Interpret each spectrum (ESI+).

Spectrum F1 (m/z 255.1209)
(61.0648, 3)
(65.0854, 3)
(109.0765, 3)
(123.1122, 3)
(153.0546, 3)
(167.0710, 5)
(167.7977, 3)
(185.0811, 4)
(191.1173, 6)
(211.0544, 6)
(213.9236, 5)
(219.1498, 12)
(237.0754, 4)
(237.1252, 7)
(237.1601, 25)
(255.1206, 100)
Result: Low-mass fragments fit 153.0546 C8H9O3+, 109.0765 C6H9N2+, 61.0648 C3H9O+. RT = 1.8 min

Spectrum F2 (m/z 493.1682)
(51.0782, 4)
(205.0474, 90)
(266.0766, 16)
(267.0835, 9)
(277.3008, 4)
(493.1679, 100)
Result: Tentative composition C22H30NaO11+. A better scan would help confirm this. RT = 1.8 min.
Peak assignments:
205.0474: C9H10NaO4+
266.0766: C11H15NaO6+•
267.0835: C11H16NaO6+
493.1679: precursor
Structure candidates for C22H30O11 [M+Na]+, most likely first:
COc1cc(C(O)C(CO)Oc2c(OC)cc(C(O)C(O)CO)cc2OC)cc(OC)c1O (in silico) (10%)
not listed (90%)

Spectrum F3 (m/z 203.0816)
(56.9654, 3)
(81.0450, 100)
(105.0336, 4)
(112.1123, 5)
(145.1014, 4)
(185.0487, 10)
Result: Tentative composition C11H11N2O2+. RT = 1.8 min.
Peak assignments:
81.0450: C4H5N2+ (C7H6O2 lost)
105.0336: C7H5O+ (C4H6N2O lost)
Structure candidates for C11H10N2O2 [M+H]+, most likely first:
1H-imidazol-5-ylmethyl benzoate, O=C(OCc1cnc[nH]1)c1ccccc1 (16%)
not listed (84%)

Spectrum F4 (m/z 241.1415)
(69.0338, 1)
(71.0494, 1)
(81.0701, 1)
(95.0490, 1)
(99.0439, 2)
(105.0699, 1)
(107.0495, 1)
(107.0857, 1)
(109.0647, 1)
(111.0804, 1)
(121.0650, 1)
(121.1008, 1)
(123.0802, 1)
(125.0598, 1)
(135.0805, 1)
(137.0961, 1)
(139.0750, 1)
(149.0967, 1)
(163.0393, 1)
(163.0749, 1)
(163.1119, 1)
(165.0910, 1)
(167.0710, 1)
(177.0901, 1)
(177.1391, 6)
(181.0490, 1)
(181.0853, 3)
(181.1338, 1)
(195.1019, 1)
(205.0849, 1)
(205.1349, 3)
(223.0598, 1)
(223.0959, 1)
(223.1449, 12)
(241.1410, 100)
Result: Low-mass fragments fit 167.0710 C9H11O3+, 137.0961 C9H13O+, 121.1008 C9H13+, 111.0804 C7H11O+, 109.0647 C7H9O+, 99.0439 C5H7O2+. RT = 1.8 min

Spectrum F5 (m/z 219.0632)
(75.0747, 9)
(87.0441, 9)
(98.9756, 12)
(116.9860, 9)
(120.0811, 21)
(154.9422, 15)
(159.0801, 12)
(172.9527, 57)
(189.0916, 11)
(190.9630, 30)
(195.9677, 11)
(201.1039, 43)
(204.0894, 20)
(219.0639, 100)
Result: Low-mass fragments fit 87.0441 C4H7O2+. RT = 1.8 min

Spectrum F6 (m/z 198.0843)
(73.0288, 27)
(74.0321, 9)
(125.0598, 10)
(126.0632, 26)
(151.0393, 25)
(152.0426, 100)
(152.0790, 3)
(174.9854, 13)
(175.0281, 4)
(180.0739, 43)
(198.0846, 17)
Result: The ion is C10H13O4+. The selected precursor is its M+1 isotope peak. RT = 1.9 min

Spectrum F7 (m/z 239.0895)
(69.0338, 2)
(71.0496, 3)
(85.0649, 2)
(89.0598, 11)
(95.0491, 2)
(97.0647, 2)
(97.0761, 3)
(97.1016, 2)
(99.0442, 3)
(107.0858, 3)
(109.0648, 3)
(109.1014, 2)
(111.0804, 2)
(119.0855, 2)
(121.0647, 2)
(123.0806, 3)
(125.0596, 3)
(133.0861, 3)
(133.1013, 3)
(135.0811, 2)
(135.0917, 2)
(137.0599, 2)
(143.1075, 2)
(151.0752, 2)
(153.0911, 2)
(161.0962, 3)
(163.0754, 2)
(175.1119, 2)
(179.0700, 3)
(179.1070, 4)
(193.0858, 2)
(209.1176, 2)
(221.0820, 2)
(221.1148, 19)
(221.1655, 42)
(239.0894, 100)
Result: The ion is C10H16NaO5+. A better scan would help confirm this. RT = 1.9 min

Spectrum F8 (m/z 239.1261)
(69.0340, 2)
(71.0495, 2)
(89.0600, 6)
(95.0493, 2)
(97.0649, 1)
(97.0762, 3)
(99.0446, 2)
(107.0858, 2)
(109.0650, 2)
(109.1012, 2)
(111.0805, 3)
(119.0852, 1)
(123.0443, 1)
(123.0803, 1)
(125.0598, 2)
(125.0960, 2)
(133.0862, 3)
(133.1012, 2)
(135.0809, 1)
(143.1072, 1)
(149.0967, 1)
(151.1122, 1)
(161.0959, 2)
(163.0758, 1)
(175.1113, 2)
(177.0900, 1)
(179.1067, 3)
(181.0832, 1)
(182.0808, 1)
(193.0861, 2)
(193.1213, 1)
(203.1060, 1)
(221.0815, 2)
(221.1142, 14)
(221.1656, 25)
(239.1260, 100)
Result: Tentative composition C11H20NaO4+. RT = 1.9 min

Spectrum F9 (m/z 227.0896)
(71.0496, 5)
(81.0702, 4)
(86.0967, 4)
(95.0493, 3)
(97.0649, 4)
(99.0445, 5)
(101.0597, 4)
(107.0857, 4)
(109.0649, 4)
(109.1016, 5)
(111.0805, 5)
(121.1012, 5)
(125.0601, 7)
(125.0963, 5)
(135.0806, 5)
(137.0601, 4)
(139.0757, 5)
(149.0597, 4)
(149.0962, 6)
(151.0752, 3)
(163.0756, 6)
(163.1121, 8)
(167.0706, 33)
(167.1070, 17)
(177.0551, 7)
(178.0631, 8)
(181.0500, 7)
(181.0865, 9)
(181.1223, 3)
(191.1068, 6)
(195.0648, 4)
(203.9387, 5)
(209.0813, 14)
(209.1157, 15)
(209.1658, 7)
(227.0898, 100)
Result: Low-mass fragments fit 149.0962 C10H13O+, 125.0963 C8H13O+, 121.1012 C9H13+, 111.0805 C7H11O+, 109.0649 C7H9O+, 107.0857 C8H11+, 101.0597 C5H9O2+, 99.0445 C5H7O2+, 97.0649 C6H9O+, 95.0493 C6H7O+, 81.0702 C6H9+, 71.0496 C4H7O+. RT = 1.9 min

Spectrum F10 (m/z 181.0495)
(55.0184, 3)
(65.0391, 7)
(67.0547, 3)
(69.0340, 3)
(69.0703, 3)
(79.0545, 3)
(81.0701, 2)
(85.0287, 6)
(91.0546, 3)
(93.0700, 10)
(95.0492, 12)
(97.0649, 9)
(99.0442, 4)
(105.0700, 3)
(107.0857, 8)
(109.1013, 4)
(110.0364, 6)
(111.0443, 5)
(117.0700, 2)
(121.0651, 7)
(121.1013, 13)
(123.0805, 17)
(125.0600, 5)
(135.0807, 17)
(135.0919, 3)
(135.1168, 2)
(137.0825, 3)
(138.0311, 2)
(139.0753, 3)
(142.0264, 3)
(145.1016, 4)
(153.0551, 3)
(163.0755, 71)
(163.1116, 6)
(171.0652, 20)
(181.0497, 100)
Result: The ion is C9H9O4+. RT = 2.0 min

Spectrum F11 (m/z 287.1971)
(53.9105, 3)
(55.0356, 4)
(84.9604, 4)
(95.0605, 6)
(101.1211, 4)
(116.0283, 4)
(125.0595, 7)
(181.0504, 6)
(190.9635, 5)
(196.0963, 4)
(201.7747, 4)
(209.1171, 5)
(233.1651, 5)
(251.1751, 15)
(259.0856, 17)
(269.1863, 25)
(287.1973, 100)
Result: Tentative composition C14H27N2O4+. RT = 2.0 min.
Peak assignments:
95.0605: C5H7N2+ (C9H20O4 lost)
125.0595: C7H9O2+ (C7H18N2O2 lost)
209.1171: C12H17O3+ (C2H10N2O lost)
233.1651: C14H21N2O+ (3 H2O lost)
251.1751: C14H23N2O2+ (2 H2O lost)
269.1863: C14H25N2O3+ (H2O lost)
287.1973: precursor

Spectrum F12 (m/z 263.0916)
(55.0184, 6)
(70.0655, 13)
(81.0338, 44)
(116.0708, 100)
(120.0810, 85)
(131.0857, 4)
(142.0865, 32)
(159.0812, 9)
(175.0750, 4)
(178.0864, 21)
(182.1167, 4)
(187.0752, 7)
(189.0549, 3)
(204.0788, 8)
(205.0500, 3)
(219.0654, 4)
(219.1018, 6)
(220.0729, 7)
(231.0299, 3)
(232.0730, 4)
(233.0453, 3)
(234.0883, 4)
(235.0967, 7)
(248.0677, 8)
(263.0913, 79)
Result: Low-mass fragments fit 142.0865 C7H12NO2+, 120.0810 C8H10N+, 116.0708 C5H10NO2+, 81.0338 C5H5O+, 70.0655 C4H8N+, 55.0184 C3H3O+. Commonly read as 120.0810 (phenylalanine immonium), though other structures fit. RT = 2.0 min

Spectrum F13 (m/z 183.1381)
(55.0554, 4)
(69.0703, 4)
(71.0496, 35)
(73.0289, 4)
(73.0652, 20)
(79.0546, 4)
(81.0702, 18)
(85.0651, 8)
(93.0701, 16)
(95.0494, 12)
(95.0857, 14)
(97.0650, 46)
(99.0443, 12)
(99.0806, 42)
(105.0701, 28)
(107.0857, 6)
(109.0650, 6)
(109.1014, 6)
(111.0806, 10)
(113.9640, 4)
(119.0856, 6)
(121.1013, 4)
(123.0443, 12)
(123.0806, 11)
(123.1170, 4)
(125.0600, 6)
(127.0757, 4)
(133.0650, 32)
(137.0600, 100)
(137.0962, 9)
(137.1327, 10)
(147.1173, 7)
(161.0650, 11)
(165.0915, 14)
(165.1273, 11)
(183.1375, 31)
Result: Likely formula C11H18O2 ([M+H]+, ion C11H19O2+). RT = 2.1 min.
Peak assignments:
71.0496: C4H7O+ (C7H12O lost)
73.0289: C3H5O2+ (C8H14 lost)
73.0652: C4H9O+ (C7H10O lost)
81.0702: C6H9+ (C5H10O2 lost)
85.0651: C5H9O+ (C6H10O lost)
93.0701: C7H9+ (C4H10O2 lost)
95.0494: C6H7O+ (C5H12O lost)
95.0857: C7H11+ (C4H8O2 lost)
97.0650: C6H9O+ (C5H10O lost)
99.0443: C5H7O2+ (C6H12 lost)
99.0806: C6H11O+ (C5H8O lost)
105.0701: C8H9+ (C3H10O2 lost)
107.0857: C8H11+ (C3H8O2 lost)
109.0650: C7H9O+ (C4H10O lost)
109.1014: C8H13+ (C3H6O2 lost)
111.0806: C7H11O+ (C4H8O lost)
119.0856: C9H11+ (C2H8O2 lost)
121.1013: C9H13+ (C2H6O2 lost)
123.0806: C8H11O+ (C3H8O lost)
125.0600: C7H9O2+ (C4H10 lost)
137.0962: C9H13O+ (C2H6O lost)
137.1327: C10H17+ (CH2O2 lost)
147.1173: C11H15+ (2 H2O lost)
165.1273: C11H17O+ (H2O lost)
183.1375: precursor

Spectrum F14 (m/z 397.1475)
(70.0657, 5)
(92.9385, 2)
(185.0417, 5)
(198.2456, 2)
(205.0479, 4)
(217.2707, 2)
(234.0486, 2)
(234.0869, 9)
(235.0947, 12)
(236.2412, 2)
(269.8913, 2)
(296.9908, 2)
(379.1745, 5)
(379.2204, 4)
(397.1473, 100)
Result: Losses from the precursor: C6H10O5 to 235.0947. Low-mass fragments fit 70.0657 C4H8N+. Commonly read as 70.0657 (proline immonium), though other structures fit. RT = 2.2 min

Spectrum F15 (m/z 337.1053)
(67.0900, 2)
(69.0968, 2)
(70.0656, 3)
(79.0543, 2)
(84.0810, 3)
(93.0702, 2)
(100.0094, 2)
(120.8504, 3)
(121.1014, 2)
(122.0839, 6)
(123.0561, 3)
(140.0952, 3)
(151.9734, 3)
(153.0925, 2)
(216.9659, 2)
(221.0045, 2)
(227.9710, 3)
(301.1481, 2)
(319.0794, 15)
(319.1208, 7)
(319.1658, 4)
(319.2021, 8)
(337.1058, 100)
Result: Low-mass fragments fit 123.0561 C6H7N2O+, 121.1014 C9H13+, 93.0702 C7H9+, 84.0810 C5H10N+, 79.0543 C6H7+, 70.0656 C4H8N+. Commonly read as 84.0810 (lysine or pipecolate immonium), 70.0656 (proline immonium), though other structures fit. RT = 2.2 min

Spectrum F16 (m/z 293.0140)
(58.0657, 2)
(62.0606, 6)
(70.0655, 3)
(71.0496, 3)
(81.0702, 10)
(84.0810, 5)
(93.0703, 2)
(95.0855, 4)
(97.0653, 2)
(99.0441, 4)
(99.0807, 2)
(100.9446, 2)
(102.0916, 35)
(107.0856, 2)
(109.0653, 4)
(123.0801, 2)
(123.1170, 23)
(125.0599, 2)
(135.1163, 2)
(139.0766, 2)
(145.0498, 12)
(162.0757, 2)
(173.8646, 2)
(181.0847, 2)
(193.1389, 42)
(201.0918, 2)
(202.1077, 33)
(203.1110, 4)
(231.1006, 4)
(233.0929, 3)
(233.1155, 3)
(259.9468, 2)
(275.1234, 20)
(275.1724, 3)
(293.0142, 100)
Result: The ion is C9H10N4NaO2S2+. Another ion of the same compound would help confirm this. RT = 2.2 min

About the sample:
Organism: Homo sapiens
Mass spectrometer: Q Exactive
Preparation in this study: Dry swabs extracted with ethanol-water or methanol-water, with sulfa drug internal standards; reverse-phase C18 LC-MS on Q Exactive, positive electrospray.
Material: saliva swab
Extract: methanol-water (4:1)
Treatment: bacteriophage therapy with antibiotics
Time: day 22
Method: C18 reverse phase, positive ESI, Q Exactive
Clinical group: Staphylococcus aureus device infection
Study: Bacteriophage
